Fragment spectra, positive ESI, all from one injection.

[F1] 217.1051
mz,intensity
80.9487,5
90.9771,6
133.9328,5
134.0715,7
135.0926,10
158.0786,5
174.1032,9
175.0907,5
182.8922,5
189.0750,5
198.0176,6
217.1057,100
Likely inorganic or metal-containing ion. A better scan would help confirm this. (p = 0.69). It comes off at 8.2 min.

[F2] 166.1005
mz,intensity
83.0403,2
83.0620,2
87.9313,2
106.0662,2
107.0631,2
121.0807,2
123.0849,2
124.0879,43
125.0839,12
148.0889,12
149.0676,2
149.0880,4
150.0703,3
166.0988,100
Mass differences fit H2O to 148.0889. Fragments with one fitting formula: 106.0662 C7H8N+. It comes off at 8.4 min.

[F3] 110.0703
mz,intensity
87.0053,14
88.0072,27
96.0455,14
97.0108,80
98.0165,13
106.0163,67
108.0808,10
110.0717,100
Ion C5H8N3+, likely [M+H]+ of C5H7N3; structure open. Much of the strong signal is not assigned to this ion. It comes off at 8.2 min.

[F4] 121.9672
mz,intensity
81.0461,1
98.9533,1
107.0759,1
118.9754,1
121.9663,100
Likely inorganic or metal-containing ion. A better scan would help confirm this. (p = 0.72). It comes off at 8.3 min.

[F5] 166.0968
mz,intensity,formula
83.0581,3,
85.0370,3,
122.0994,2,
123.0910,4,C7H11N2+ loss of HNCO
124.0511,2,
124.0863,83,C6H10N3+ loss of C2H2O
125.0834,13,
126.0245,2,
142.9633,2,
147.0889,2,
148.0841,4,
149.0697,5,
149.1146,2,
166.0982,100,C8H12N3O+ precursor
Ion C8H12N3O+, likely [M+H]+ of C8H11N3O; structure open. A better scan would help confirm this. (p = 0.82). It comes off at 8.3 min.

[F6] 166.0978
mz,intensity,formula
83.0575,3,
84.0444,3,
113.8559,2,
121.0778,2,
124.0874,97,C6H10N3+ loss of C2H2O
125.0819,12,
139.0892,2,
148.0863,6,C8H10N3+ loss of H2O
149.0853,8,
150.1069,2,
166.0986,100,C8H12N3O+ precursor
Ion C8H12N3O+, likely [M+H]+ of C8H11N3O; structure open. A better scan would help confirm this. (p = 0.78). It comes off at 8.4 min.
Candidates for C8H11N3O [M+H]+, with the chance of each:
N-(2,5-dimethylpyrimidin-4-yl)acetamide, CC(=O)Nc1nc(C)ncc1C (in silico) 0.06
N-(2,6-dimethylpyrimidin-4-yl)acetamide, CC(=O)Nc1cc(C)nc(C)n1 (in silico) 0.04
N-(4,6-dimethylpyrimidin-2-yl)acetamide, CC(=O)Nc1nc(C)cc(C)n1 0.04
something else 0.86

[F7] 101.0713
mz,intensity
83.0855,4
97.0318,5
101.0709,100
Best ion formula, uncertain: C4H9N2O+. It comes off at 8.4 min.

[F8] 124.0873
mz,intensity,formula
83.0609,3,C4H7N2+ loss of C2H3N
84.0433,1,
124.0868,100,C6H10N3+ precursor
Composition C6H10N3+; not identified further. A better scan would help confirm this. (p = 0.94). It comes off at 8.2 min.

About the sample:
Instrument: impact
Method: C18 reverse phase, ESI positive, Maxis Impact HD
Run type: standard
Data set: Malawi Legume Study
Repository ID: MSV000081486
